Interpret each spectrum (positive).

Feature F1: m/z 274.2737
TALL	256.264 [C16H34NO+ (loss of H2O)]; 274.274 [precursor]
SHORT	102.094; 106.086 [C4H12NO2+]; 118.043; 134.980; 160.992; 206.903; 211.064; 212.236; 230.247 [C14H32NO+ (loss of C2H4O)]; 237.092; 257.262; 265.047
Call: The ion is C16H36NO2+. tR 5.3 min.
Structure candidates, most likely first: Palmitic acid, CCCCCCCCCCCCCCCC(=O)O as [M+NH4]+ (0.23); Lauryldiethanolamine, CCCCCCCCCCCCN(CCO)CCO as [M+H]+ (0.15); other (0.62)

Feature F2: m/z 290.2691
TALL	242.247 [C15H32NO+ (loss of CH4O2)]
MEDIUM	149.012; 243.254
SHORT	84.959; 110.977; 134.993; 135.086; 150.968; 167.003; 167.040; 199.064; 229.073; 232.935; 288.289
Call: Best ion formula, uncertain: C16H36NO3+. tR 5.4 min.

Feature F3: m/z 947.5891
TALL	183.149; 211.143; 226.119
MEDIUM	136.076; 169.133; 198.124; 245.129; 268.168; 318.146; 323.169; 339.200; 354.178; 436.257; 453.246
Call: Small ions: 136.076 C8H10NO+. Commonly read as 136.076 (tyrosine immonium), though other structures fit. No formula scored well. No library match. tR 5.1 min.

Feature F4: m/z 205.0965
TALL	115.054 [C9H7+ (loss of C2H6N2O2)]; 118.065 [C8H8N+ (loss of C3H5NO2)]; 146.060 [C9H8NO+ (loss of C2H5NO)]
MEDIUM	119.070; 130.066 [C9H8N+ (loss of C2H5NO2)]; 132.082 [C9H10N+ (loss of C2H3NO2)]; 142.067; 143.074 [C10H9N+•]; 144.079; 159.091 [C10H11N2+ (loss of CH2O2)]; 188.072
SHORT	103.057; 147.062; 171.061
Call: C11H13N2O2+; most likely C11H12N2O2 as [M+H]+. No structure assigned. This scan alone may not settle the call. tR 0.9 min.
Structure candidates for C11H12N2O2 [M+H]+, most likely first: Tryptophan, NC(Cc1c[nH]c2ccccc12)C(=O)O (0.30); other (0.70)

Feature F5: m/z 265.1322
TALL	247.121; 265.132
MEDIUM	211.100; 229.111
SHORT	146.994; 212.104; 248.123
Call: Neutral losses: H2O to 247.121, 2 H2O to 229.111, 3 H2O to 211.100. No formula scored well. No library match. tR 6.1 min.

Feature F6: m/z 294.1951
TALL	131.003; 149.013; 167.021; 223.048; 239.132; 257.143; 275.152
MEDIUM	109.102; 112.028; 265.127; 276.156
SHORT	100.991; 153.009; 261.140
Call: Small ions: 109.102 C8H13+. No formula scored well. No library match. tR 6.4 min.

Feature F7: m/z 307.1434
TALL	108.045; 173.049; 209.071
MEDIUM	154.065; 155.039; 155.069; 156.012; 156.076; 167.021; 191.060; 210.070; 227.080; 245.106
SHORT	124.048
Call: Small ions: 156.076 C6H10N3O2+, 108.045 C6H6NO+. No formula scored well. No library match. tR 3.9 min.

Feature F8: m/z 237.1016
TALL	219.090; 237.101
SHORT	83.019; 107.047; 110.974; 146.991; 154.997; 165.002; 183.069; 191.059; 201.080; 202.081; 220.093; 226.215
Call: Neutral losses: H2O to 219.090, 2 H2O to 201.080, 3 H2O to 183.069. Candidate ion formulas, none certain: C15H13N2O+, score 0.43. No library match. tR 5.2 min.

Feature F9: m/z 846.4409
TALL	119.086 [C9H11+]; 135.081 [C9H11O+]; 415.211 [C24H31O6+]; 437.194 [C26H29O6+]
MEDIUM	281.143; 416.212
SHORT	119.116; 120.088; 147.064; 226.117; 229.168; 301.023; 417.222 [C31H29O+]; 438.190 [C25H28NO6+]
Call: Best ion formula, uncertain: C48H64NO12+. This ion alone may not settle the call. tR 5.8 min.

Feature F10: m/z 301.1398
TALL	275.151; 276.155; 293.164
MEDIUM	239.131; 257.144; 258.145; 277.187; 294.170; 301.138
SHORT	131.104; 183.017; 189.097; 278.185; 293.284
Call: Best ion formula, uncertain: C16H22NaO4+. This ion alone may not settle the call. Much of the strong signal is not assigned to this ion. tR 6.9 min.

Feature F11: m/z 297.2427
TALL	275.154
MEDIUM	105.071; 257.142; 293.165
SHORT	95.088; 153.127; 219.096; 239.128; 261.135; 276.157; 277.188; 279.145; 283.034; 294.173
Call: The ion is C18H33O3+. This scan alone may not settle the call. Much of the strong signal is not assigned to this ion. tR 7.0 min.

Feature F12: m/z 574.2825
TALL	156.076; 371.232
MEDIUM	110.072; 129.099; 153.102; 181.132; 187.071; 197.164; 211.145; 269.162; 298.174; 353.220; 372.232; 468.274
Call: Small ions: 156.076 C6H10N3O2+, 153.102 C8H13N2O+. No formula scored well. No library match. tR 3.1 min.

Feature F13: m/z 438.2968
TALL	266.284 [C18H36N+]; 284.296 [C18H38NO+]
MEDIUM	267.287
SHORT	97.100; 155.016; 156.013; 190.968; 285.296; 300.865; 318.803; 331.177; 337.226; 419.182; 438.294 [precursor]
Call: A weak lead: LPE O-16:1, C21H44NO6P, [M+H]+. This scan alone may not settle the call. tR 6.7 min.

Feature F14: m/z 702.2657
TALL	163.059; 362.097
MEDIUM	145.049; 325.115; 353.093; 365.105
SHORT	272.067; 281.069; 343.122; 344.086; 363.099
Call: No formula scored well. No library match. tR 0.6 min.

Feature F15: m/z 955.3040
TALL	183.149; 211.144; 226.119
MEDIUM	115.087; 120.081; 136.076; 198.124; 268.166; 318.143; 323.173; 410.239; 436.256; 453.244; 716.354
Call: Small ions: 136.076 C8H10NO+, 120.081 C8H10N+, 115.087 C5H11N2O+. Commonly read as 136.076 (tyrosine immonium), though other structures fit. No formula scored well. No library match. tR 5.0 min.

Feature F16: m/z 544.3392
TALL	184.073 [C5H15NO4P+]
MEDIUM	146.981; 337.272
SHORT	105.016; 133.099; 133.114; 135.116; 247.123; 306.276; 308.148; 356.655; 429.012; 483.259; 484.249
Call: C28H51NO7P+; most likely C28H50NO7P as [M+H]+. No structure assigned. tR 6.3 min.

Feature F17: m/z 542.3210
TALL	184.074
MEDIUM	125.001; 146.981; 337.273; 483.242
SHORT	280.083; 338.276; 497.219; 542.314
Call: Best ion formula, uncertain: C26H50NNaO7P+. tR 6.3 min.

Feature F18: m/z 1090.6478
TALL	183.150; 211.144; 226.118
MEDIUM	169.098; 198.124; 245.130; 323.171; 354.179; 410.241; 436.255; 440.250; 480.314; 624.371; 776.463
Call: No formula scored well. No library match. tR 5.1 min.

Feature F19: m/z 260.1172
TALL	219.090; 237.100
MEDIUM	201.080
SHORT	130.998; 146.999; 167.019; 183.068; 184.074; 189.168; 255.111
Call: Likely metal adduct ion. tR 5.1 min.

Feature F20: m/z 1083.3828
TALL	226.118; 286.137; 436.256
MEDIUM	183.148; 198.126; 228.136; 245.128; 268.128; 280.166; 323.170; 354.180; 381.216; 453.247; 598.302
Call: No formula scored well. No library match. tR 5.2 min.

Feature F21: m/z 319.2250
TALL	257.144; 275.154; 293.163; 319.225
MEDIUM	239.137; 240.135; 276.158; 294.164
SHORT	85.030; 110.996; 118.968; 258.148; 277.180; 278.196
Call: The ion is C18H32NaO3+. This ion alone may not settle the call. Much of the strong signal is not assigned to this ion. tR 7.0 min.

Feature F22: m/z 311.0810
TALL	108.045 [C6H6NO+]; 156.077 [C6H10N3O2+ (piece *Nc1cc(OC)nc(OC)n1)]
MEDIUM	92.050 [C6H6N+ (piece *c1ccc(N)cc1)]; 154.062 [C6H8N3O2+ (piece *Nc1cc(OC)nc(OC)n1)]; 156.012 [C6H6NO2S+ (piece *S(=O)(=O)c1ccc(N)cc1)]; 173.058 [C9H7N3O+•]; 218.024 [C6H8N3O4S+ (piece *S(=O)(=O)Nc1cc(OC)nc(OC)n1)]; 245.103 [C12H13N4O2+ (loss of H2O2S)]; 311.081 [precursor]
SHORT	127.050 [C5H7N2O2+]; 141.053; 155.068; 157.079; 230.080
Call: Likely Sulfadimethoxine, COc1cc(NS(=O)(=O)c2ccc(N)cc2)nc(OC)n1 (C12H14N4O4S, [M+H]+). Likely class: Benzene and substituted derivatives. tR 3.9 min.
Structure candidates for C12H14N4O4S [M+H]+, most likely first: Sulfadimethoxine, COc1cc(NS(=O)(=O)c2ccc(N)cc2)nc(OC)n1 (0.79); sulphamoprine, COc1cc(OC)nc(NS(=O)(=O)c2ccc(N)cc2)n1 (0.09); Sulfadoxine, COc1ncnc(NS(=O)(=O)c2ccc(N)cc2)c1OC (0.05); other (0.07)

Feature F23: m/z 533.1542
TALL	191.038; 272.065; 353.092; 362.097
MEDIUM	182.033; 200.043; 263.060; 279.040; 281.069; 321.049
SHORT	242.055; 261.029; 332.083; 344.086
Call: Neutral losses: C6H12O6 to 353.092. Candidate ion formulas, none certain: C20H29N4O11S+, score 0.15. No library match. tR 0.4 min.

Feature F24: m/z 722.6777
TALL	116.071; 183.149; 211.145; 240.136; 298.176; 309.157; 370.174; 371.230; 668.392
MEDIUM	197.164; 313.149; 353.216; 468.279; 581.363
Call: Small ions: 116.071 C5H10NO2+. No formula scored well. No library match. tR 3.4 min.

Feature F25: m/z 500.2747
TALL	337.274 [C21H37O3+]
MEDIUM	120.965; 123.118 [C9H15+]; 164.008 [C2H8NNaO4P+]; 338.281; 361.269 [C21H38NaO3+]; 457.237; 458.234; 473.199
SHORT	135.117 [C10H15+]; 147.119; 359.266; 467.199; 485.202
Call: Likely the lipid LPE 18:2 (C23H44NO7P, [M+Na]+). tR 6.2 min.

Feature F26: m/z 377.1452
TALL	243.089 [C12H11N4O2+ (piece *n1c2nc(=O)[nH]c(=O)c-2nc2cc(C)c(C)cc21)]
MEDIUM	172.089 [C12H12O+•]; 216.078 [C13H12O3+•]; 244.089; 377.147 [precursor]
SHORT	149.013; 198.066 [C11H8N3O+]; 200.088 [C4H14N3O6+]; 200.131; 206.945; 215.091 [C10H15O5+]; 245.094; 250.035 [C11H8NO6+]; 359.132
Call: Likely Riboflavin, Cc1cc2nc3c(=O)[nH]c(=O)nc-3n(CC(O)C(O)C(O)CO)c2cc1C (C17H20N4O6, [M+H]+). tR 2.8 min.
Structure candidates for C17H20N4O6 [M+H]+, most likely first: Riboflavin, Cc1cc2nc3c(=O)[nH]c(=O)nc-3n(CC(O)C(O)C(O)CO)c2cc1C (0.88); other (0.12)

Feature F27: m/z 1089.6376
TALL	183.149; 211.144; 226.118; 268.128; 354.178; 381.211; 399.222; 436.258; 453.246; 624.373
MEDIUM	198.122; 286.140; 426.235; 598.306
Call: No formula scored well. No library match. tR 5.2 min.

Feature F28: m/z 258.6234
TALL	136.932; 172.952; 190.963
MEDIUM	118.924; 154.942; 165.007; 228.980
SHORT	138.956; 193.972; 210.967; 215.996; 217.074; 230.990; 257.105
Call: Likely inorganic or metal-containing ion. tR 6.2 min.

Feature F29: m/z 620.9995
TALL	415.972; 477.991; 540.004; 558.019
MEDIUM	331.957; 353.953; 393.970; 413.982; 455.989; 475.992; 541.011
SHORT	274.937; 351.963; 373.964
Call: Likely inorganic or metal-containing ion. tR 3.1 min.

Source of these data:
Source: Homo sapiens
Instrument: maXis
Method: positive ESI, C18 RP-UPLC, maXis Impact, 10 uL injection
Material: breast milk
Clinical group: healthy
Extract: methanol-water (4:1)
Tags: breast milk, GNPS, SEED CMI
MassIVE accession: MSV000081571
